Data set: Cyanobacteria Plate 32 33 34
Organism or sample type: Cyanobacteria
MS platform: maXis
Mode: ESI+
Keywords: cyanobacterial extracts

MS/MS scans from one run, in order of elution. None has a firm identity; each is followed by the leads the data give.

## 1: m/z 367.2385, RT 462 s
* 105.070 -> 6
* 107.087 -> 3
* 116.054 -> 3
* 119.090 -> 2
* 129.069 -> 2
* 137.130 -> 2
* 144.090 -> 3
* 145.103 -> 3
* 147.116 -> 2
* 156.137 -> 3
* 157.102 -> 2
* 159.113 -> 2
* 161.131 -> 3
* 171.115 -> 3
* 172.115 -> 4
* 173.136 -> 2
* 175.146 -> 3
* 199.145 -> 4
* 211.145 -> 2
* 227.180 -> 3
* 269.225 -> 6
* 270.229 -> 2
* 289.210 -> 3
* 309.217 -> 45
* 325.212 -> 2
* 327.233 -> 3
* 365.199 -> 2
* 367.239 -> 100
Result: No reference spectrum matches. No confident formula. Small ions: 157.102 C12H13+, 105.070 C8H9+.

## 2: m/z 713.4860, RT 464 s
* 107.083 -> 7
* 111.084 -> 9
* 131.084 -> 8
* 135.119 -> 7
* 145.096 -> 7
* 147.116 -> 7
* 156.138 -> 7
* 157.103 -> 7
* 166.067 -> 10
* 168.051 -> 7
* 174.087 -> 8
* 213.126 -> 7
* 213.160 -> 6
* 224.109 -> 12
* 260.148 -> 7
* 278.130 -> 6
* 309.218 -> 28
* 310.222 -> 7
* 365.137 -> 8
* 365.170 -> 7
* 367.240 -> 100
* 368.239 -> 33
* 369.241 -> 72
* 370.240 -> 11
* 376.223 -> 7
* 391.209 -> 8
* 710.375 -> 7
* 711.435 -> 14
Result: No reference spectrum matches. No confident formula. Small ions: 147.116 C11H15+, 145.096 C6H13N2O2+.

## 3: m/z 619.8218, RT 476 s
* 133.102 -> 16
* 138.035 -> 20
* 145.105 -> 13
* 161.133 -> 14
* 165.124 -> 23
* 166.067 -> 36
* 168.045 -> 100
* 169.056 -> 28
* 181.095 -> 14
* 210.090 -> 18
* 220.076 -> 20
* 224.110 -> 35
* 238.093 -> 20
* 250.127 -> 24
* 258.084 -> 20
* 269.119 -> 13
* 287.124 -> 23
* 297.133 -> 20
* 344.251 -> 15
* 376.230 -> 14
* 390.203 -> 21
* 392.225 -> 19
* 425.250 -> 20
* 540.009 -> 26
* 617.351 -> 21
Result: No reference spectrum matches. No confident formula. Small ions: 161.133 C12H17+, 133.102 C10H13+.

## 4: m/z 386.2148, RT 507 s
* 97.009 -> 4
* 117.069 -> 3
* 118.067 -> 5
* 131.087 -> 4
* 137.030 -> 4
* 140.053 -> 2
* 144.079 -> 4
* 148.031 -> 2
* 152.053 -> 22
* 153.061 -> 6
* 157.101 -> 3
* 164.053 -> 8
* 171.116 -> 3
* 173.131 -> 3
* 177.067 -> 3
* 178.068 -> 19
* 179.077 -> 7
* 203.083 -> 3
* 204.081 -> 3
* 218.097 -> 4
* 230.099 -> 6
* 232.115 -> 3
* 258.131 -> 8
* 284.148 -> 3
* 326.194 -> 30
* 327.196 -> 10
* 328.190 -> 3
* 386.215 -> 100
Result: Best ion formula, uncertain: C23H32NO2S+. (p = 0.56).
Candidates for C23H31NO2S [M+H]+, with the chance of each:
CC(=O)OC1CCC2C3CC=C4c5sc(C)nc5CCC4(C)C3CCC12C (18%)
none of these (82%)
Annotated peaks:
117.069 = C9H9+
137.030 = C7H7NS+•
140.053 = C7H10NS+
157.101 = C12H13+
164.053 = C9H10NS+
171.116 = C13H15+
173.131 = C13H17+
178.068 = C10H12NS+
179.077 = C10H13NS+•
204.081 = C15H10N+ (loss of C8H22O2S)
230.099 = C14H16NS+ (loss of C9H16O2)
232.115 = C14H18NS+ (loss of C9H14O2)
258.131 = C16H20NS+ (loss of C7H12O2)
284.148 = C18H22NS+ (loss of C5H10O2)
326.194 = C21H28NS+ (loss of C2H4O2)
386.215 = C23H32NO2S+ precursor

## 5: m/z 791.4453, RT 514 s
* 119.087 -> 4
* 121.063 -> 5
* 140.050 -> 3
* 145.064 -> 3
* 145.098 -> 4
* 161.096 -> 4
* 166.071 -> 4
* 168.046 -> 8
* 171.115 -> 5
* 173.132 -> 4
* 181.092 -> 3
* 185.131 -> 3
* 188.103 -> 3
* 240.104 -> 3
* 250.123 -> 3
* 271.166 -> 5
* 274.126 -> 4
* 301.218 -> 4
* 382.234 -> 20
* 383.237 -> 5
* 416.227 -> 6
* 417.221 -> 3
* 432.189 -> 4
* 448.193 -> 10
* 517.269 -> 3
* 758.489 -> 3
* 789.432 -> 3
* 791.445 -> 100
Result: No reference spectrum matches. No confident formula. Small ions: 173.132 C13H17+.

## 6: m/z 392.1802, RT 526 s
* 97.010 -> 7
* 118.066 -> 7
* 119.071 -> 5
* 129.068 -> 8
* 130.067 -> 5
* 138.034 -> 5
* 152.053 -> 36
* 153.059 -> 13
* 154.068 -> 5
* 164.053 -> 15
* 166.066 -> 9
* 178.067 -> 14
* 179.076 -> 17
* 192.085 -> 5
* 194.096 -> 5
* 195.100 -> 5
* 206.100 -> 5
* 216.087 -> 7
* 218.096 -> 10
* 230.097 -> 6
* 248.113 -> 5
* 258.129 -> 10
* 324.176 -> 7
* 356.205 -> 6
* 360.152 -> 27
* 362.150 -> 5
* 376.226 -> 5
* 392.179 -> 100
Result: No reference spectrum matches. No confident formula. Losses from the precursor: CH4O to 360.152.

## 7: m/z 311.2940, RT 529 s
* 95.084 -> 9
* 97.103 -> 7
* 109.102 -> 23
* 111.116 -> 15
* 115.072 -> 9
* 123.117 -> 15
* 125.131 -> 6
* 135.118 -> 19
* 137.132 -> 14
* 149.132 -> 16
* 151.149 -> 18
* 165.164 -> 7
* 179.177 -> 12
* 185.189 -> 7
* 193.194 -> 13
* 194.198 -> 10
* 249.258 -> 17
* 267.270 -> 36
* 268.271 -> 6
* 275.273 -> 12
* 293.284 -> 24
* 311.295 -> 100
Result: Best ion formula, uncertain: C20H39O2+. (p = 0.71).
Candidates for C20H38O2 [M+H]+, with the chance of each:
2-[(Z)-heptadec-8-enyl]-1,3-dioxolane, CCCCCCCCC=CCCCCCCCC1OCCO1 (26%)
none of these (74%)
Annotated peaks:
109.102 = C8H13+
111.116 = C8H15+
123.117 = C9H15+ (loss of C11H24O2)
135.118 = C10H15+ (loss of C10H24O2)
137.132 = C10H17+ (loss of C10H22O2)
149.132 = C11H17+ (loss of C9H22O2)
151.149 = C11H19+ (loss of C9H20O2)
165.164 = C12H21+ (loss of C8H18O2)
185.189 = C12H25O+ (loss of C8H14O)
193.194 = C14H25+ (loss of C6H14O2)
249.258 = C18H33+ (loss of C2H6O2)
275.273 = C20H35+ (loss of 2 H2O)
293.284 = C20H37O+ (loss of H2O)
311.295 = C20H39O2+ precursor

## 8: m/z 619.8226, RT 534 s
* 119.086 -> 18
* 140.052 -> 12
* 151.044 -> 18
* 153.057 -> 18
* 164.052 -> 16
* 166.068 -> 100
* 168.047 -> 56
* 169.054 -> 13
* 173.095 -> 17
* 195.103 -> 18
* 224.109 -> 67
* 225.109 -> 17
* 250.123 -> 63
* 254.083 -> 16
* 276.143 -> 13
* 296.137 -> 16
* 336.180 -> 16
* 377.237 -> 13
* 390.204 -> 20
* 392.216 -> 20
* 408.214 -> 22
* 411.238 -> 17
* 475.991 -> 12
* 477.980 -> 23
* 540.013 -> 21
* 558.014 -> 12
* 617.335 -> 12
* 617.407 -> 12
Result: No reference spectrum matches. No confident formula. Small ions: 119.086 C9H11+.

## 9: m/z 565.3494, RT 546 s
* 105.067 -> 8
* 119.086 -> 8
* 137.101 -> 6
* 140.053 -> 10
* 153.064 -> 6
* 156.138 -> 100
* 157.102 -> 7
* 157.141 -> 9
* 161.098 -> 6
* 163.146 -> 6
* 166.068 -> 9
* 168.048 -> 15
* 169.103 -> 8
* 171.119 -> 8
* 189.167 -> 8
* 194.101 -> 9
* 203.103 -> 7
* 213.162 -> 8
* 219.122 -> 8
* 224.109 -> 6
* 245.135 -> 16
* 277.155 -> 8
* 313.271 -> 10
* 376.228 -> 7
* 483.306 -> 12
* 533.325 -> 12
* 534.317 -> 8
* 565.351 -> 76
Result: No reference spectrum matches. No confident formula. Losses from the precursor: CH4O to 533.325. Small ions: 157.102 C12H13+, 119.086 C9H11+.

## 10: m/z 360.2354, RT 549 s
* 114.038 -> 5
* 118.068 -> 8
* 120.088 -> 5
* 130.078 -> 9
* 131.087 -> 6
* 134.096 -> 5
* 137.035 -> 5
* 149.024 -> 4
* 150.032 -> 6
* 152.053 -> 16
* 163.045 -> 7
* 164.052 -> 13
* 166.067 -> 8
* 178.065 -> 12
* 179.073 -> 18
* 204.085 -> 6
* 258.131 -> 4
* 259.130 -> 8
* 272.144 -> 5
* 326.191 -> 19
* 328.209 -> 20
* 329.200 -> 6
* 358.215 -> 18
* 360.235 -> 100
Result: Tentatively Curacin D, C=CCC(CCC=CC=CCCC=CC1CSC(C2CC2C)=N1)OC or a related isomer (C22H33NOS, [M+H]+).

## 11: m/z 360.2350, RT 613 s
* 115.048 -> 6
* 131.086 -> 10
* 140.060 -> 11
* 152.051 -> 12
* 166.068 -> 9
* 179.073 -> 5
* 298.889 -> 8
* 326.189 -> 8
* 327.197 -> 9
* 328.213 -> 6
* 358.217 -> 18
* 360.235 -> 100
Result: Best ion formula, uncertain: C22H34NOS+.

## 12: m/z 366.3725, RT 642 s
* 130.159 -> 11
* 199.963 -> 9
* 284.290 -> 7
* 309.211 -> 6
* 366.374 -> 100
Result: Best ion formula, uncertain: C24H48NO+.

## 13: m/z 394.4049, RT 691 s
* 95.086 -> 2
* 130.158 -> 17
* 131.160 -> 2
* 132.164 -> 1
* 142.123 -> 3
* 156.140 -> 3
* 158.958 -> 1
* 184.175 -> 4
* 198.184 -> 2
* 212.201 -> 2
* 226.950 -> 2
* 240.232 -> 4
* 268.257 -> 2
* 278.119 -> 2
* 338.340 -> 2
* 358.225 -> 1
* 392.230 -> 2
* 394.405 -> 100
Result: C26H52NO+; most likely C26H51NO as [M+H]+. No structure assigned. Class: Fatty Acyls. (p = 0.88).
Candidates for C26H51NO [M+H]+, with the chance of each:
N-octyloctadec-9-enamide, CCCCCCCCC=CCCCCCCCC(=O)NCCCCCCCC (46%)
N,N-dibutyloctadec-9-enamide, CCCCCCCCC=CCCCCCCCC(=O)N(CCCC)CCCC (15%)
N-butyldocos-13-enamide, CCCCCCCCC=CCCCCCCCCCCCC(=O)NCCCC (6%)
none of these (33%)
Annotated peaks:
95.086 = C7H11+
130.158 = C8H20N+
142.123 = C8H16NO+
212.201 = C13H26NO+ (loss of C13H26)
240.232 = C15H30NO+ (loss of C11H22)
338.340 = C22H44NO+ (loss of C4H8)
394.405 = C26H52NO+ precursor

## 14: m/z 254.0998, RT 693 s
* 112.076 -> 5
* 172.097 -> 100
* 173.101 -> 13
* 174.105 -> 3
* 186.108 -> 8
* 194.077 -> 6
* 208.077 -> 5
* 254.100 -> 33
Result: C10H17NNaO5+; most likely C10H17NO5 as [M+Na]+. No structure assigned. This scan alone may not settle the call. (p = 0.77).
Candidates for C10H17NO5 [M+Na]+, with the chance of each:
2-[acetyl(2-acetyloxyethyl)amino]ethyl acetate, CC(=O)OCCN(CCOC(C)=O)C(C)=O (33%)
none of these (67%)
Annotated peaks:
112.076 = C6H10NO+ (loss of C4H7NaO4)
172.097 = C8H14NO3+ (loss of C2H3NaO2)
254.100 = C10H17NNaO5+ precursor

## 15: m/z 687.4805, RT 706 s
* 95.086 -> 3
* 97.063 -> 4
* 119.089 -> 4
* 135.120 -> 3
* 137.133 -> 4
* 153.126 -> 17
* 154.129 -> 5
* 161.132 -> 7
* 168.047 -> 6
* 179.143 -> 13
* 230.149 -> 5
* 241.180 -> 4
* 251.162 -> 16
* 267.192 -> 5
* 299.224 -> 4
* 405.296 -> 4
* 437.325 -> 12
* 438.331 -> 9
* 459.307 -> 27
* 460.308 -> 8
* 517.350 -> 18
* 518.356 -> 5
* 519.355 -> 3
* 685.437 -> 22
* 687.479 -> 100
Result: Best ion formula, uncertain: C39H68NaO8+. (p = 0.51).
Annotated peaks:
95.086 = C7H11+
97.063 = C4H10NaO+
137.133 = C10H17+
161.132 = C12H17+
179.143 = C12H19O+
241.180 = C14H25O3+
251.162 = C13H24NaO3+
267.192 = C14H28NaO3+
405.296 = C23H42NaO4+
687.479 = C39H68NaO8+ precursor

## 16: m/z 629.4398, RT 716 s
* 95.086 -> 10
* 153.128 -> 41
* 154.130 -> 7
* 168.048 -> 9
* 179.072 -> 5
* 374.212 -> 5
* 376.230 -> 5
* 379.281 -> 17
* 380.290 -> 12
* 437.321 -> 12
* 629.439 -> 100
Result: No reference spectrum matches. No confident formula. Small ions: 153.128 C10H17O+, 95.086 C7H11+.

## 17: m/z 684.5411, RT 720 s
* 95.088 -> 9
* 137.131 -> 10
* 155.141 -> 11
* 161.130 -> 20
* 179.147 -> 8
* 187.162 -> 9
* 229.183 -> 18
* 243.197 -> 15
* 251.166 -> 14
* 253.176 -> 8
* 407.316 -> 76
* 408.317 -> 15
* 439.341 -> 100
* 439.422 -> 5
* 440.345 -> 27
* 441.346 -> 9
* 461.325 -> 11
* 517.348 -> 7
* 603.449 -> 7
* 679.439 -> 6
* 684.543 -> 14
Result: C39H74NO8+; most likely C39H70O8 as [M+NH4]+. No structure assigned. Another ion of the same compound would help confirm this. (p = 0.81).
Annotated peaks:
229.183 = C16H23N+•
243.197 = C14H27O3+
251.166 = C18H21N+•
407.316 = C25H43O4+
439.341 = C26H47O5+
684.543 = C39H74NO8+ precursor
